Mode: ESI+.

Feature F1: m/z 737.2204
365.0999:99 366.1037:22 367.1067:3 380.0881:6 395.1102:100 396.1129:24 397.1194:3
Ranked ion formulas (unconfirmed): C34H42O16P+ (score 0.38, explains 100%). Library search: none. RT = 5.5 min

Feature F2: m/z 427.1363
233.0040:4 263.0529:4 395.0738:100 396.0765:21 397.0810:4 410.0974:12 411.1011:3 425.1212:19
Ion formula C21H24NaO8+; adduct and structure open. This scan alone may not settle the call. Some main peaks are unassigned, so the spectrum may be mixed. RT = 5.8 min

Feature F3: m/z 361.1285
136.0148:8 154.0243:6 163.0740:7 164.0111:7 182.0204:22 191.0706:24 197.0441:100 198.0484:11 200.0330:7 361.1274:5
Ion C19H21O7+, likely [M+H]+ of C19H20O7; structure open. This scan alone may not settle the call. RT = 5.9 min.
Peak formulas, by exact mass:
182.0204 = C8H6O5+•
191.0706 = C11H11O3+ loss of C8H10O4
197.0441 = C9H9O5+ loss of C10H12O2
361.1274 = C19H21O7+ precursor

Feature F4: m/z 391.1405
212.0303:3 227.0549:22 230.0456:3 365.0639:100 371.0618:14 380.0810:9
Tentative composition C20H23O8+. This scan alone may not settle the call. Some main peaks are unassigned, so the spectrum may be mixed. RT = 6.1 min

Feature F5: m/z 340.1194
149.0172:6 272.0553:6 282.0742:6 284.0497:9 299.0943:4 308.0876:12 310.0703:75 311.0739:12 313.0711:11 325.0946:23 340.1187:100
Ranked ion formulas (unconfirmed): C19H18NO5+ (score 0.11, explains 44%). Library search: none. RT = 6.2 min

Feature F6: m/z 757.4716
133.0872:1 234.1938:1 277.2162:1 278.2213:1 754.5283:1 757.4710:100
Ion formula C38H70NaO13+; adduct and structure open. Another ion of the same compound would help confirm this. RT = 7.2 min

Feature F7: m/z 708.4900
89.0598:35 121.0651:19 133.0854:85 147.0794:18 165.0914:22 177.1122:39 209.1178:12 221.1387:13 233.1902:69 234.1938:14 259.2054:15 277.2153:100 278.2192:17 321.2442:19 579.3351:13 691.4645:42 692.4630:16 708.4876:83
Ion C36H70NO12+, likely [M+NH4]+ of C36H66O12; structure open. RT = 7.2 min.
Peak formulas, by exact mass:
89.0598 = C4H9O2+
121.0651 = C8H9O+
133.0854 = C6H13O3+
147.0794 = C10H11O+
165.0914 = C10H13O2+
177.1122 = C8H17O4+
209.1178 = C12H17O3+
221.1387 = C10H21O5+
233.1902 = C16H25O+
259.2054 = C18H27O+
277.2153 = C18H29O2+
321.2442 = C23H31N+•
579.3351 = C28H51O12+ loss of C8H19N
691.4645 = C36H67O12+ loss of NH3
708.4876 = C36H70NO12+ precursor
Candidates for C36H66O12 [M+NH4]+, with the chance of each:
Octoxynol-11, CC(C)(C)CC(C)(C)c1ccc(OCCOCCOCCOCCOCCOCCOCCOCCOCCOCCOCCO)cc1 0.44
CCCCCCCCc1ccc(OCCOCCOCCOCCOCCOCCOCCOCCOCCOCCOCCO)cc1 0.20
not listed 0.36

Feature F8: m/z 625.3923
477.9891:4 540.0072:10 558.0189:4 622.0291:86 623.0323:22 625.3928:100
Ion formula C32H58NaO10+; adduct and structure open. Another ion of the same compound would help confirm this. Some main peaks are unassigned, so the spectrum may be mixed. RT = 7.3 min

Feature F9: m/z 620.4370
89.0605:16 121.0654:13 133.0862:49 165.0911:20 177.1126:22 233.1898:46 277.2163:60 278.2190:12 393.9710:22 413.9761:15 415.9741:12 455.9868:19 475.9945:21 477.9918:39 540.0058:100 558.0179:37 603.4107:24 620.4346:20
Ion formula C32H62NO10+; adduct and structure open. RT = 7.3 min

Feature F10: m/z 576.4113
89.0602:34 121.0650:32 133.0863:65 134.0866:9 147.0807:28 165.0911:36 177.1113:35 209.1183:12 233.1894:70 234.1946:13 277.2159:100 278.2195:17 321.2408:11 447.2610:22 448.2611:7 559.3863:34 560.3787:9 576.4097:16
Tentatively Anapoe-X-114, CC(C)(C)CC(C)(C)c1ccc(OCCOCCOCCOCCOCCOCCOCCOCCO)cc1 (C30H54O9, [M+NH4]+). RT = 7.3 min.
Peak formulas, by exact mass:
89.0602 = C4H9O2+
121.0650 = C8H9O+
133.0863 = C6H13O3+
147.0807 = C10H11O+
165.0911 = C10H13O2+
177.1113 = C8H17O4+
233.1894 = C16H25O+
277.2159 = C18H29O2+
560.3787 = C29H54NO9+ loss of CH4
576.4097 = C30H58NO9+ precursor
Candidates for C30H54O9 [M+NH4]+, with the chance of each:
Anapoe-X-114, CC(C)(C)CC(C)(C)c1ccc(OCCOCCOCCOCCOCCOCCOCCOCCO)cc1 0.58
not listed 0.42

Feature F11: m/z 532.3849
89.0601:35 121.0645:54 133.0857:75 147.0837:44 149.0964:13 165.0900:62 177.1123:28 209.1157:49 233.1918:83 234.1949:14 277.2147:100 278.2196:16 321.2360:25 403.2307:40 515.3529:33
Tentative composition C28H54NO8+. The call may need more than this one scan. RT = 7.3 min

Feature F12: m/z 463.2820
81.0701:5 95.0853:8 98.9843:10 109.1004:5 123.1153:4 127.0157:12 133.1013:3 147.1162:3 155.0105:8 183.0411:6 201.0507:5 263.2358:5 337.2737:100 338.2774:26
[M+H]+ of C23H43O7P; a weak lead is CCCCCC=CCC=CCCCCCCCC(=O)OCC(O)COP(=O)(O)OCC or something close to it. Likely class: Glycerophospholipids. RT = 7.5 min.
Peak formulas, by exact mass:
81.0701 = C6H9+
95.0853 = C7H11+
98.9843 = H4O4P+
109.1004 = C8H13+
127.0157 = C2H8O4P+
155.0105 = C3H8O5P+
183.0411 = C5H12O5P+
263.2358 = C18H31O+
337.2737 = C21H37O3+ loss of C2H7O4P
Candidates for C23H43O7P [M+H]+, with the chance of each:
CCCCCC=CCC=CCCCCCCCC(=O)OCC(O)COP(=O)(O)OCC 0.41
CCCCCC=CCC=CCCCCCCCC(=O)OC(CO)COP(=O)(O)OCC (in silico) 0.05
not listed 0.54

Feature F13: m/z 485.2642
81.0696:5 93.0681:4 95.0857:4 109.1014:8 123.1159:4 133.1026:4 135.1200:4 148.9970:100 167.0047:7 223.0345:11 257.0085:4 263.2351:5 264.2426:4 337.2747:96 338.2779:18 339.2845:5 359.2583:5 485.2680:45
[M+Na]+ of C23H43O7P; a weak lead is CCCCCC=CCC=CCCCCCCCC(=O)OCC(O)COP(=O)(O)OCC or something close to it. Likely class: Glycerophospholipids. RT = 7.5 min.
Peak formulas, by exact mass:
81.0696 = C6H9+
109.1014 = C8H13+
148.9970 = C2H7NaO4P+
223.0345 = C5H13NaO6P+
263.2351 = C16H32NaO+
337.2747 = C21H37O3+ loss of C2H6NaO4P
485.2680 = C23H43NaO7P+ precursor
Candidates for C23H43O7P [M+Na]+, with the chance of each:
CCCCCC=CCC=CCCCCCCCC(=O)OCC(O)COP(=O)(O)OCC 0.35
CCCCCC=CCC=CCCCCCCCC(=O)OCC(O)COP(=O)(OC)OC (in silico) 0.07
not listed 0.58

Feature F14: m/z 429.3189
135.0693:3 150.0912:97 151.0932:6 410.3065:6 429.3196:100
Ion formula C27H42NO3+; adduct and structure open. What was isolated is the M+1 isotope of that ion. RT = 7.8 min

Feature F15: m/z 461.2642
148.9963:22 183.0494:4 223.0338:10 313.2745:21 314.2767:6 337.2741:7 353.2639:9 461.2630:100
[M+Na]+ of C21H43O7P; a weak lead is CCCCCCCCCCCCCCCC(=O)OCC(O)COP(=O)(O)OCC or something close to it. Likely class: Glycerophospholipids. Another ion of the same compound would help confirm this. RT = 7.9 min.
Peak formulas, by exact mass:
148.9963 = C2H7NaO4P+
223.0338 = C5H13NaO6P+
313.2745 = C19H37O3+ loss of C2H6NaO4P
461.2630 = C21H43NaO7P+ precursor

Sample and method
Source given for the study: food metagenome
Instrument: maXis
Study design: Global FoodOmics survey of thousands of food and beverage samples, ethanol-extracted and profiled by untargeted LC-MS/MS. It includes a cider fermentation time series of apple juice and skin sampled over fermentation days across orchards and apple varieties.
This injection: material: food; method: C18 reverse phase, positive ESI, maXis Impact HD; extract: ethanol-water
Project: GFOP - Food - Plate1-26;28
Accession: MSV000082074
